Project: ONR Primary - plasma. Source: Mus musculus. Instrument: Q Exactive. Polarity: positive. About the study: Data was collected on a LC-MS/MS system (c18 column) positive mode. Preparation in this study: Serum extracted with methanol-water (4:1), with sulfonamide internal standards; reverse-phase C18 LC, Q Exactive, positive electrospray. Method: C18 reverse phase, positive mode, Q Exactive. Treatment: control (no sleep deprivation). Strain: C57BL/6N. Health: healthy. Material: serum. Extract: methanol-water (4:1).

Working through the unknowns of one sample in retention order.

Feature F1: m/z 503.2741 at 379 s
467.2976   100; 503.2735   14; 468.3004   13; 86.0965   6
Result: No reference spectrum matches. Formula: undetermined. Precursor loses HCl to 467.2976. By mass alone: 86.0965 C5H12N+.

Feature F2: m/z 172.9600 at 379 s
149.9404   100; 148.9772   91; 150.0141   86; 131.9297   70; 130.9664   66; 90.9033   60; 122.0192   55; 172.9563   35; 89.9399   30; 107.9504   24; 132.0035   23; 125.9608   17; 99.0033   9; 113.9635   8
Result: Likely inorganic or metal-containing ion.

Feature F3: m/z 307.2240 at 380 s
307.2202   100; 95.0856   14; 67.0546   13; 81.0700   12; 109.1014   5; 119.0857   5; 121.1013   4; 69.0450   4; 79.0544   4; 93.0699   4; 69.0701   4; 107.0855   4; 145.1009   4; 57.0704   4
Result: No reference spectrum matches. Ranked ion formulas (unconfirmed): C15H27N6O+ 0.16. By mass alone: 109.1014 C8H13+, 107.0855 C8H11+, 95.0856 C7H11+, 93.0699 C7H9+, 81.0700 C6H9+, 79.0544 C6H7+, 69.0701 C5H9+, 69.0450 C3H5N2+, 67.0546 C5H7+, 57.0704 C4H9+.

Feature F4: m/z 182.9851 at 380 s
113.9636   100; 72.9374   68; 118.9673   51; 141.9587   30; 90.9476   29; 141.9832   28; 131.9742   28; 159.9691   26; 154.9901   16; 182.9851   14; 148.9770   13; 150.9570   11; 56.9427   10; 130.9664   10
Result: Likely inorganic or metal-containing ion.

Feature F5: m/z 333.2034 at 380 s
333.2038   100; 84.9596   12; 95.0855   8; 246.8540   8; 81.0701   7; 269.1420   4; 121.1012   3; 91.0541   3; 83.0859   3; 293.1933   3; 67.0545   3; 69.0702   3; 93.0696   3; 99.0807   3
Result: The ion is C18H30NaO4+. Another ion of the same compound would help confirm this.
Annotated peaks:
  67.0545 = C5H7+
  69.0702 = C5H9+
  81.0701 = C6H9+
  83.0859 = C6H11+
  91.0541 = C7H7+
  93.0696 = C7H9+
  95.0855 = C7H11+
  99.0807 = C6H11O+
  121.1012 = C9H13+
  333.2038 = C18H30NaO4+ precursor

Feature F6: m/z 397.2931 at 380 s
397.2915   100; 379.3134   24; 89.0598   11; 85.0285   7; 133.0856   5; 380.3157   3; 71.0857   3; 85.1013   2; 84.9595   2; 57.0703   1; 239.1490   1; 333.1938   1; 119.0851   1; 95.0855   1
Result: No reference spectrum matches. Formula: undetermined. By mass alone: 89.0598 C4H9O2+, 85.1013 C6H13+, 85.0285 C4H5O2+, 71.0857 C5H11+, 57.0703 C4H9+.

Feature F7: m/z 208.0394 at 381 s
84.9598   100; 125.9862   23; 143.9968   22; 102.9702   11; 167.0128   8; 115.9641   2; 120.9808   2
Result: Reads as calcium adduct ion (CaC7H10N3O2+).

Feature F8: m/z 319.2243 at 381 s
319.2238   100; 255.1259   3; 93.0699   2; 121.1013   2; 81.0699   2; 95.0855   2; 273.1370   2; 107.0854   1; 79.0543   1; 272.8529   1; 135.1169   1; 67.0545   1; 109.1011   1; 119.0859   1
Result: The ion is C18H32NaO3+. Another ion of the same compound would help confirm this.
Annotated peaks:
  67.0545 = C5H7+
  79.0543 = C6H7+
  81.0699 = C6H9+
  93.0699 = C7H9+
  95.0855 = C7H11+
  107.0854 = C8H11+
  109.1011 = C8H13+
  119.0859 = C9H11+
  121.1013 = C9H13+ loss of C9H19NaO3
  135.1169 = C10H15+ loss of C8H17NaO3
  319.2238 = C18H32NaO3+ precursor

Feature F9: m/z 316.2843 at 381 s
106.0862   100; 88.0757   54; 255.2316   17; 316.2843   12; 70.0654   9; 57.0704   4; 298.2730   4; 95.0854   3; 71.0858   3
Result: [M+H]+ of C18H37NO3; probably N,N-bis(2-hydroxyethyl)tetradecanamide, CCCCCCCCCCCCCC(=O)N(CCO)CCO or a near isomer. Class: Fatty Acyls.
Ranked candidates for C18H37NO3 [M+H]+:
  0.73 N,N-bis(2-hydroxyethyl)tetradecanamide, CCCCCCCCCCCCCC(=O)N(CCO)CCO
  0.27 something else
Annotated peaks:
  70.0654 = C4H8N+
  88.0757 = C4H10NO+
  106.0862 = C4H12NO2+
  255.2316 = C16H31O2+ loss of C2H7NO
  316.2843 = C18H38NO3+ precursor

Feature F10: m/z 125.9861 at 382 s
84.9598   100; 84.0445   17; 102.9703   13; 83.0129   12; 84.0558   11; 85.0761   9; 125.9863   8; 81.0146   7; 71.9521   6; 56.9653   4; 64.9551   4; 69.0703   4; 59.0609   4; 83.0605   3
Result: Likely inorganic or metal-containing ion.

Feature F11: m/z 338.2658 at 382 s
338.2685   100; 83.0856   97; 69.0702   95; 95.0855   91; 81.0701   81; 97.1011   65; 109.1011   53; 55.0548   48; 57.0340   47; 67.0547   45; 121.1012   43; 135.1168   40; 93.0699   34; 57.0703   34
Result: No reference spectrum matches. Formula: undetermined. By mass alone: 135.1168 C10H15+, 121.1012 C9H13+, 109.1011 C8H13+, 97.1011 C7H13+, 95.0855 C7H11+, 93.0699 C7H9+, 83.0856 C6H11+, 81.0701 C6H9+, 69.0702 C5H9+, 67.0547 C5H7+, 57.0703 C4H9+, 57.0340 C3H5O+, 55.0548 C4H7+.

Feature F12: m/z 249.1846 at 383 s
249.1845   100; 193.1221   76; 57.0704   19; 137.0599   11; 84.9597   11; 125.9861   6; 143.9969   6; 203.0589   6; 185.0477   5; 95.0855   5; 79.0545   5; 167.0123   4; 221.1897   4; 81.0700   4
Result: Likely 3',5'-Bis(tert-butyl)-4'-hydroxyacetophenone, CC(=O)c1cc(C(C)(C)C)c(O)c(C(C)(C)C)c1 (C16H24O2, [M+H]+).
Ranked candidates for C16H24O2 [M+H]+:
  0.75 3',5'-Bis(tert-butyl)-4'-hydroxyacetophenone, CC(=O)c1cc(C(C)(C)C)c(O)c(C(C)(C)C)c1
  0.05 1-(3,5-dibutyl-4-hydroxyphenyl)ethanone, CCCCc1cc(C(C)=O)cc(CCCC)c1O
  0.20 something else
Annotated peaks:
  57.0704 = C4H9+ (piece *C(C)(C)C)
  79.0545 = C6H7+ loss of C10H18O2
  81.0700 = C6H9+ loss of C10H16O2
  95.0855 = C7H11+ loss of C9H14O2
  137.0599 = C8H9O2+ loss of C8H16
  193.1221 = C12H17O2+ (piece *c1cc(C(C)=O)cc(C(C)(C)C)c1O)
  221.1897 = C15H25O+ loss of CO
  249.1845 = C16H25O2+ precursor

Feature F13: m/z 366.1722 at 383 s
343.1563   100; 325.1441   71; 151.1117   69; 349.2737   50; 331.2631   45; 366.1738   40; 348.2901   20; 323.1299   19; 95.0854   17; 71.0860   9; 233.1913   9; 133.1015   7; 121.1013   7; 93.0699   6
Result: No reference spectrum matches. Formula: undetermined. By mass alone: 151.1117 C10H15O+, 133.1015 C10H13+, 121.1013 C9H13+, 95.0854 C7H11+, 93.0699 C7H9+, 71.0860 C5H11+.

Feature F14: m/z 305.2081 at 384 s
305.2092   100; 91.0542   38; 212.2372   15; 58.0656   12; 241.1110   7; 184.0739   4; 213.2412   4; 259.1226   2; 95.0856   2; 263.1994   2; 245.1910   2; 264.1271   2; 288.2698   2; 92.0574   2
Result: The ion is C17H30NaO3+. Another ion of the same compound would help confirm this.

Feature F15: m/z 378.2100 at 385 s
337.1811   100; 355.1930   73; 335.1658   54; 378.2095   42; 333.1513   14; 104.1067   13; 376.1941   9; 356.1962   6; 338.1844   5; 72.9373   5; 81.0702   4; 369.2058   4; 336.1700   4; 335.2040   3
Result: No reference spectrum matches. Formula: undetermined. Precursor loses C2H7N to 333.1513. By mass alone: 104.1067 C5H14NO+.

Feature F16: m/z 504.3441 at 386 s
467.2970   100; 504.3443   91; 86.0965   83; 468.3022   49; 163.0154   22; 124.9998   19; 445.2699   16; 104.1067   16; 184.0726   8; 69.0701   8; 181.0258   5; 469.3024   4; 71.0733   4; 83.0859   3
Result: Best ion formula, uncertain: C24H52NNaO6P+. Another ion of the same compound would help confirm this.

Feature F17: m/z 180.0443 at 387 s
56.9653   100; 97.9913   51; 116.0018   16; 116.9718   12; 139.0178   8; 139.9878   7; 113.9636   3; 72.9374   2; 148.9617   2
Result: Reads as calcium adduct ion (CaC6H10N3O+).

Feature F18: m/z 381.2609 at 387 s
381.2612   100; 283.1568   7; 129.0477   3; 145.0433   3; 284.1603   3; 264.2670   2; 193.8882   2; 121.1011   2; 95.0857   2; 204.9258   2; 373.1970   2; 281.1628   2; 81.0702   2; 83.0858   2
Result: Best ion formula, uncertain: C20H38NaO5+. Another ion of the same compound would help confirm this.

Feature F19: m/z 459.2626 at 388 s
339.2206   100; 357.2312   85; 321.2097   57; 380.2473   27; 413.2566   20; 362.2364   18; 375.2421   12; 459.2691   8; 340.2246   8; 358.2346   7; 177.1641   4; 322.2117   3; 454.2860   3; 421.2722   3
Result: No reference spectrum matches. Ranked ion formulas (unconfirmed): C21H39N4O5S+ 0.15. Precursor loses CH2O2 to 413.2566.

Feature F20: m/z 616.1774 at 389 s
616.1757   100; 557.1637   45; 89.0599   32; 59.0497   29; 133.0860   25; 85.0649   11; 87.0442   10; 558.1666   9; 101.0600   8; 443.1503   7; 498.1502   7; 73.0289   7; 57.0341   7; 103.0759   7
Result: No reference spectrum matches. Ranked ion formulas (unconfirmed): C28H30N3O13+ 0.10. By mass alone: 133.0860 C6H13O3+, 103.0759 C5H11O2+, 101.0600 C5H9O2+, 89.0599 C4H9O2+, 87.0442 C4H7O2+, 85.0649 C5H9O+, 73.0289 C3H5O2+, 59.0497 C3H7O+, 57.0341 C3H5O+.

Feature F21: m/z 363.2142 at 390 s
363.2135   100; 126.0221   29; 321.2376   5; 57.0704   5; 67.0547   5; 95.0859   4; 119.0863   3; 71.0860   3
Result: Best ion formula, uncertain: C19H32NaO5+. Another ion of the same compound would help confirm this.

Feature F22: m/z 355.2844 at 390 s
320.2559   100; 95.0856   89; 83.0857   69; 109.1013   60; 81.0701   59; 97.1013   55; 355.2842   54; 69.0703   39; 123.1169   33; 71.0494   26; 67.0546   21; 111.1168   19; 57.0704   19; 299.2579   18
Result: The ion is C21H39O4+.
Annotated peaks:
  57.0704 = C4H9+
  67.0546 = C5H7+
  69.0703 = C5H9+
  71.0494 = C4H7O+
  81.0701 = C6H9+
  83.0857 = C6H11+
  95.0856 = C7H11+
  97.1013 = C7H13+
  109.1013 = C8H13+
  111.1168 = C8H15+
  123.1169 = C9H15+
  299.2579 = C18H35O3+ loss of C3H4O
  355.2842 = C21H39O4+ precursor

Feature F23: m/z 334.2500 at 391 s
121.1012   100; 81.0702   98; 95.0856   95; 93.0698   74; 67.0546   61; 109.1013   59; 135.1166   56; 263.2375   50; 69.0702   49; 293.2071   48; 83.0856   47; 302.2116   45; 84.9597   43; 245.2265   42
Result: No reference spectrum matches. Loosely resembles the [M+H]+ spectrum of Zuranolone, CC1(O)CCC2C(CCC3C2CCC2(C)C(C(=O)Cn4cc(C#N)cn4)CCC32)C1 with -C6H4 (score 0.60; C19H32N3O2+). Formula: undetermined. By mass alone: 135.1166 C10H15+, 121.1012 C9H13+, 109.1013 C8H13+, 95.0856 C7H11+, 93.0698 C7H9+, 83.0856 C6H11+, 81.0702 C6H9+, 69.0702 C5H9+, 67.0546 C5H7+.

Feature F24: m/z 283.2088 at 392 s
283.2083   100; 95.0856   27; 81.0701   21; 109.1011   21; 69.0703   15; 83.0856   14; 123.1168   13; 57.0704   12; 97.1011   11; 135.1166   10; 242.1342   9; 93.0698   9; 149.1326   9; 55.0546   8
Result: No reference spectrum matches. Ranked ion formulas (unconfirmed): C17H31OS+ 0.58. Under C17H31OS+: fragments: 149.1326 C11H17+, 135.1166 C10H15+, 123.1168 C9H15+, 109.1011 C8H13+, 97.1011 C7H13+, 95.0856 C7H11+, 93.0698 C7H9+, 83.0856 C6H11+, 81.0701 C6H9+, 69.0703 C5H9+, 57.0704 C4H9+, 55.0546 C4H7+.

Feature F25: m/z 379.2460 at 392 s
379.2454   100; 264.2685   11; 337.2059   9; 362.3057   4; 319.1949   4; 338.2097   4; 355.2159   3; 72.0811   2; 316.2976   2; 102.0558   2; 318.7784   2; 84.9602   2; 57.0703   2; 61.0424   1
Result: Best ion formula, uncertain: C20H36NaO5+. Another ion of the same compound would help confirm this.

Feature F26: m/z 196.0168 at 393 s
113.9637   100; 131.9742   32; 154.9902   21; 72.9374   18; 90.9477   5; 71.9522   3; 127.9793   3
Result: Likely inorganic or metal-containing ion.

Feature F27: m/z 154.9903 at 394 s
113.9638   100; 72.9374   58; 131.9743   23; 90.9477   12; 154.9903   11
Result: Likely inorganic or metal-containing ion.

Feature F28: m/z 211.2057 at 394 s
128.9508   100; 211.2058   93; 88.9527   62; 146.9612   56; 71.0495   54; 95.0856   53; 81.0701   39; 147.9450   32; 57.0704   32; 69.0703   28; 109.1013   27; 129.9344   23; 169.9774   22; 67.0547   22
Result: The ion is C14H27O+. This scan alone may not settle the call.

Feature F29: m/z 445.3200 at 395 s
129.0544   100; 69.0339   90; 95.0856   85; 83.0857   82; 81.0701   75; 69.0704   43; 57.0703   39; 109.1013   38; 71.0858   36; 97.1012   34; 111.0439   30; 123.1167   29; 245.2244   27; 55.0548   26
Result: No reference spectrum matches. Formula: undetermined. By mass alone: 129.0544 C6H9O3+, 123.1167 C9H15+, 111.0439 C6H7O2+, 109.1013 C8H13+, 97.1012 C7H13+, 95.0856 C7H11+, 83.0857 C6H11+, 81.0701 C6H9+, 71.0858 C5H11+, 69.0704 C5H9+, 69.0339 C4H5O+, 57.0703 C4H9+, 55.0548 C4H7+.
